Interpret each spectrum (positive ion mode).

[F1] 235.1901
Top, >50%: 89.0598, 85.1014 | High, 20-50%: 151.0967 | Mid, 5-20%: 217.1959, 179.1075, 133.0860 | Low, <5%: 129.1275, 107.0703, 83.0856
[M+H]+ of C12H26O4; best candidate, uncertain: 2-[2-(2-hexoxyethoxy)ethoxy]ethanol, CCCCCCOCCOCCOCCO. (p = 0.54). Retention time: 3.8 min.
Peaks: 85.1014 C6H13+ (loss of C6H14O4); 89.0598 C4H9O2+ (loss of C8H18O2); 129.1275 C8H17O+ (loss of C4H10O3); 133.0860 C6H13O3+ (loss of C6H14O); 151.0967 C6H15O4+ (loss of C6H12)
Possible structures for C12H26O4 [M+H]+ (probability): 2-[2-(2-hexoxyethoxy)ethoxy]ethanol, CCCCCCOCCOCCOCCO (54%); 2-[2-[2-(4-methylpentoxy)ethoxy]ethoxy]ethanol, CC(C)CCCOCCOCCOCCO (11%); CCC(C)CCOCCOCCOCCO (in silico) (3%); none of these (32%)

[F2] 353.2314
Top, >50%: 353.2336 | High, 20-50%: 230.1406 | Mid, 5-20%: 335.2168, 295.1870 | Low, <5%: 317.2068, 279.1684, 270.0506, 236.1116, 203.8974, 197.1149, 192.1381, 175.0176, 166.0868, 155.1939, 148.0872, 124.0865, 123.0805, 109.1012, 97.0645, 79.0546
Fragments with one fitting formula: 124.0865 C6H10N3+, 109.1012 C8H13+, 79.0546 C6H7+. Formula: undetermined. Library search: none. Retention time: 3.8 min.

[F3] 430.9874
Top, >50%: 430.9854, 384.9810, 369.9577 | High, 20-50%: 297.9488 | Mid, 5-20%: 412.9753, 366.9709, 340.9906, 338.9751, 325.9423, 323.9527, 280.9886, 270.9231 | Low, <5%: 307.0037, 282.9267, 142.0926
Reads as inorganic or metal-containing ion. (p = 0.65). Retention time: 3.9 min.

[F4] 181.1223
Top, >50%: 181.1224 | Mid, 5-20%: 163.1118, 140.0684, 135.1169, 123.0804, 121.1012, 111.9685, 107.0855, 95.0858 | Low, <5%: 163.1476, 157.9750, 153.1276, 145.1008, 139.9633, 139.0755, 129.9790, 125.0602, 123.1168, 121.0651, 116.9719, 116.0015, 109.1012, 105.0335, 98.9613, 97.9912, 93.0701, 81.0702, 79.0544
[M+H]+ of C11H16O2; best candidate, uncertain: Dihydroactinidiolide, CC1(C)CCCC2(C)OC(=O)C=C12. Likely class: Benzofurans. (p = 0.58). Retention time: 3.9 min.
Peaks: 79.0544 C6H7+ (loss of C5H10O2); 81.0702 C6H9+ (loss of C5H8O2); 93.0701 C7H9+ (loss of C4H8O2); 95.0858 C7H11+ (loss of C4H6O2); 107.0855 C8H11+ (loss of C3H6O2); 109.1012 C8H13+ (loss of C3H4O2); 121.0651 C8H9O+ (loss of C3H8O); 121.1012 C9H13+ (loss of C2H4O2); 123.0804 C8H11O+ (loss of C3H6O); 123.1168 C9H15+ (loss of C2H2O2); 125.0602 C7H9O2+ (loss of C4H8); 135.1169 C10H15+ (loss of CH2O2); 139.0755 C8H11O2+ (loss of C3H6); 145.1008 C11H13+ (loss of 2 H2O); 153.1276 C10H17O+ (loss of CO); 163.1118 C11H15O+ (loss of H2O); 181.1224 C11H17O2+ (precursor)
Possible structures for C11H16O2 [M+H]+ (probability): Dihydroactinidiolide, CC1(C)CCCC2(C)OC(=O)C=C12 (58%); none of these (42%)

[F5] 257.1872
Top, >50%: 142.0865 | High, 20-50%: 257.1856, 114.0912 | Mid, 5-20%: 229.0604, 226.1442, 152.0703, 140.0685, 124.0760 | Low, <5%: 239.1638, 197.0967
Neutral losses: CH5N to 226.1442. Fragments with one fitting formula: 142.0865 C7H12NO2+, 124.0760 C7H10NO+. Candidate ion formulas, none certain: C13H25N2O3+ (score 0.36, explains 66%). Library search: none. Retention time: 3.9 min.

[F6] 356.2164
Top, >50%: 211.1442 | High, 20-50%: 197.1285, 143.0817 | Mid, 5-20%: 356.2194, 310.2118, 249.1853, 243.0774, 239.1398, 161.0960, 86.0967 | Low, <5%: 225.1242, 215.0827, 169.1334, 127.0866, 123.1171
Ion formula probably C17H30N3O5+. (p = 0.76). Retention time: 3.9 min.
Peaks: 86.0967 C5H12N+; 143.0817 C6H11N2O2+; 161.0960 C11H13O+ (loss of C6H17N3O4); 197.1285 C10H17N2O2+ (loss of C7H13NO3); 211.1442 C11H19N2O2+ (loss of C6H11NO3); 225.1242 C11H17N2O3+ (loss of C6H13NO2); 239.1398 C12H19N2O3+ (loss of C5H11NO2); 249.1853 C16H25O2+ (loss of CH5N3O3); 310.2118 C16H28N3O3+ (loss of CH2O2); 356.2194 C17H30N3O5+ (precursor)

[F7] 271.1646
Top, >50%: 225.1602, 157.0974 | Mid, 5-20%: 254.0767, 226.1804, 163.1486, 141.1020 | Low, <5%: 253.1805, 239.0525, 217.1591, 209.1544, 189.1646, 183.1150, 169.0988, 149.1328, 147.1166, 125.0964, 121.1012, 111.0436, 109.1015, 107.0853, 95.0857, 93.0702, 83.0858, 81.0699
C13H23N2O4+; most likely C13H22N2O4 as [M+H]+. No structure assigned. Likely class: Carboxylic acids and derivatives. (p = 0.83). Retention time: 3.9 min.
Peaks: 95.0857 C7H11+ (loss of C6H12N2O4); 121.1012 C9H13+ (loss of C4H10N2O4); 141.1020 C7H13N2O+ (loss of C6H10O3); 149.1328 C11H17+ (loss of C2H6N2O4); 157.0974 C7H13N2O2+ (loss of C6H10O2); 163.1486 C12H19+ (loss of CH4N2O4); 225.1602 C12H21N2O2+ (loss of CH2O2)

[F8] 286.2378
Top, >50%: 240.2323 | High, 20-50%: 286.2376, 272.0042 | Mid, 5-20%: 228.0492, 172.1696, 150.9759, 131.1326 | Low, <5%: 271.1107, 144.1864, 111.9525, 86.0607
C16H32NO3+; most likely C16H31NO3 as [M+H]+. No structure assigned. (p = 0.78). Retention time: 3.9 min.
Peaks: 86.0607 C4H8NO+; 172.1696 C10H22NO+ (loss of C6H10O2); 240.2323 C15H30NO+ (loss of CH2O2); 286.2376 C16H32NO3+ (precursor)

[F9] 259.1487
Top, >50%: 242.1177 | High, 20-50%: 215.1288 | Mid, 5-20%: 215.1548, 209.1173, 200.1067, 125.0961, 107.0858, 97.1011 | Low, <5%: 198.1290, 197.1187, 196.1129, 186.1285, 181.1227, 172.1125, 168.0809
Fragments with one fitting formula: 125.0961 C8H13O+, 107.0858 C8H11+, 97.1011 C7H13+. Formula: undetermined. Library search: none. Retention time: 4.0 min.

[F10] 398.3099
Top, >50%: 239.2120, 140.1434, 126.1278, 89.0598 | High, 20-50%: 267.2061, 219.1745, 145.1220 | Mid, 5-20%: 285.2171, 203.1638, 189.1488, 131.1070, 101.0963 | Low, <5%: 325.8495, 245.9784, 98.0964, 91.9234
Fragments with one fitting formula: 140.1434 C9H18N+, 131.1070 C7H15O2+, 126.1278 C8H16N+, 101.0963 C6H13O+, 89.0598 C4H9O2+. Often a marker: 89.0598 (polyethylene glycol unit); isomers are possible. Formula: undetermined. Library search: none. Retention time: 4.0 min.

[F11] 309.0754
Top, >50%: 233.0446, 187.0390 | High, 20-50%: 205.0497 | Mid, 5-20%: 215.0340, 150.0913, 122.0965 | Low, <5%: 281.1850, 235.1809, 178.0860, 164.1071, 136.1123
Fragments with one fitting formula: 122.0965 C8H12N+. Candidate ion formulas, none certain: C13H14ClN4O3+ (score 0.21, explains 92%). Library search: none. Retention time: 4.0 min.

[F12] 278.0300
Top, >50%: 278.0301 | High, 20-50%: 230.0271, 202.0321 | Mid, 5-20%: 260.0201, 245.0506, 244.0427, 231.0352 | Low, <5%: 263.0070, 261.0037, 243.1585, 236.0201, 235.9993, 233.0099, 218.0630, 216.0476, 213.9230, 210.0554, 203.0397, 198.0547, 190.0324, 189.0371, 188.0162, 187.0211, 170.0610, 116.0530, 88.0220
Ion formula probably C13H12NO2S2+. (p = 0.60). Retention time: 4.0 min.
Peaks: 187.0211 C11H7OS+ (loss of C2H5NOS); 190.0324 C10H8NOS+ (loss of C3H4OS); 198.0547 C12H8NO2+ (loss of CH4S2); 202.0321 C11H8NOS+ (loss of C2H4OS); 218.0630 C12H12NOS+ (loss of COS); 230.0271 C12H8NO2S+ (loss of CH4S); 231.0352 C12H9NO2S+•; 236.0201 C11H10NOS2+ (loss of C2H2O); 244.0427 C13H10NO2S+ (loss of H2S); 245.0506 C13H11NO2S+•; 260.0201 C13H10NOS2+ (loss of H2O); 261.0037 C13H9O2S2+ (loss of NH3); 278.0301 C13H12NO2S2+ (precursor)

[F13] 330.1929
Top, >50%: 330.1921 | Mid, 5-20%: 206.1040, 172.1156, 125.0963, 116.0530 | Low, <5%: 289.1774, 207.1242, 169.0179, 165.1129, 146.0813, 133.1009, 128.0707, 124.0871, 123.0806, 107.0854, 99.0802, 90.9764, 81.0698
Fragments with one fitting formula: 146.0813 C6H12NO3+, 133.1009 C10H13+, 128.0707 C6H10NO2+, 125.0963 C8H13O+, 124.0871 C6H10N3+, 123.0806 C8H11O+, 107.0854 C8H11+, 81.0698 C6H9+. Formula: undetermined. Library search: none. Retention time: 4.1 min.

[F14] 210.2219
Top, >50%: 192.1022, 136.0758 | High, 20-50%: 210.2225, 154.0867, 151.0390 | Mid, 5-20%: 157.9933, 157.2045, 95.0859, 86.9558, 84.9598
Fragments with one fitting formula: 95.0859 C7H11+. Formula: undetermined. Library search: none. Retention time: 4.1 min.

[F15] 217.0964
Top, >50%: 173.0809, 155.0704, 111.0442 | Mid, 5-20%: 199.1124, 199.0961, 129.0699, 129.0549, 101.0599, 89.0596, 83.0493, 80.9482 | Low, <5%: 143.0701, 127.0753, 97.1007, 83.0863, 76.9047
Fragments with one fitting formula: 155.0704 C8H11O3+, 129.0699 C10H9+, 111.0442 C6H7O2+, 101.0599 C5H9O2+, 89.0596 C4H9O2+, 83.0493 C5H7O+. Formula: undetermined. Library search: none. Retention time: 4.1 min.

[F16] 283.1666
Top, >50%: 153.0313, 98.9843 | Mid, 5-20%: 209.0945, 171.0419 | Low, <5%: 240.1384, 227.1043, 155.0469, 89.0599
C12H28O5P+; most likely C12H27O5P as [M+H]+. No structure assigned. Likely class: Organic phosphoric acids and derivatives. A better scan would help confirm this. (p = 0.86). Retention time: 4.1 min.
Peaks: 98.9843 H4O4P+ (loss of C12H24O); 153.0313 C4H10O4P+ (loss of C8H18O); 155.0469 C4H12O4P+ (loss of C8H16O); 171.0419 C4H12O5P+ (loss of C8H16); 209.0945 C8H18O4P+ (loss of C4H10O); 227.1043 C8H20O5P+ (loss of C4H8)

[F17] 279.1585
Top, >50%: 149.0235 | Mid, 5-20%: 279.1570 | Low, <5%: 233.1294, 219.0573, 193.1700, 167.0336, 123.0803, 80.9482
C16H23O4+; most likely C16H22O4 as [M+H]+. No structure assigned. Likely class: Benzene and substituted derivatives. (p = 0.76). Retention time: 4.2 min.
Peaks: 149.0235 C8H5O3+ (loss of C8H18O); 279.1570 C16H23O4+ (precursor)
Possible structures for C16H22O4 [M+H]+ (probability): Dibutyl phthalate, CCCCOC(=O)c1ccccc1C(=O)OCCCC (30%); MEHP, CCCCC(CC)COC(=O)c1ccccc1C(=O)O (17%); Diisobutyl phthalate, CC(C)COC(=O)c1ccccc1C(=O)OCC(C)C (13%); Octyl hydrogen phthalate, CCCCCCCCOC(=O)c1ccccc1C(=O)O (6%); none of these (34%)

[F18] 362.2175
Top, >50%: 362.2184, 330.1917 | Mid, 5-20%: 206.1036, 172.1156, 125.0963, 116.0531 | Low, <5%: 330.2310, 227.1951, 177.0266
Neutral losses: CH4O to 330.1917. Candidate ion formulas, none certain: C18H36NO2S2+ (score 0.50, explains 86%). Top candidate: [M+H]+ of C18H35NO2S2. Assuming C18H36NO2S2+: assigned ions: 330.1917 C17H32NOS2+, 206.1036 C9H20NS2+, 172.1156 C9H18NS+, 125.0963 C8H13O+, 116.0531 C5H10NS+. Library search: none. Retention time: 4.2 min.

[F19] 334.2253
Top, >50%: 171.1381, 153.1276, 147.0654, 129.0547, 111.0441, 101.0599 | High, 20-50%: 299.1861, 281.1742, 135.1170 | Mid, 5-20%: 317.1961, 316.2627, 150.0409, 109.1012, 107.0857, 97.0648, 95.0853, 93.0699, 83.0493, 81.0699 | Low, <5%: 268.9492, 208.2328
Fragments with one fitting formula: 171.1381 C10H19O2+, 153.1276 C10H17O+, 135.1170 C10H15+, 129.0547 C6H9O3+, 111.0441 C6H7O2+, 109.1012 C8H13+, 107.0857 C8H11+, 101.0599 C5H9O2+, 97.0648 C6H9O+, 95.0853 C7H11+, 93.0699 C7H9+, 83.0493 C5H7O+, 81.0699 C6H9+. Formula: undetermined. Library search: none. Retention time: 4.3 min.

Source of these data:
Sample origin: Amycolatopsis
Acquired on: Q-Exactive
Preparation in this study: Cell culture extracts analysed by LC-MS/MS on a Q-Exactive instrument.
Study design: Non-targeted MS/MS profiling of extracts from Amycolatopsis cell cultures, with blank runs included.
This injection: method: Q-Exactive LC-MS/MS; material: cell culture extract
Data set: Amycolatopsis Extracts
MassIVE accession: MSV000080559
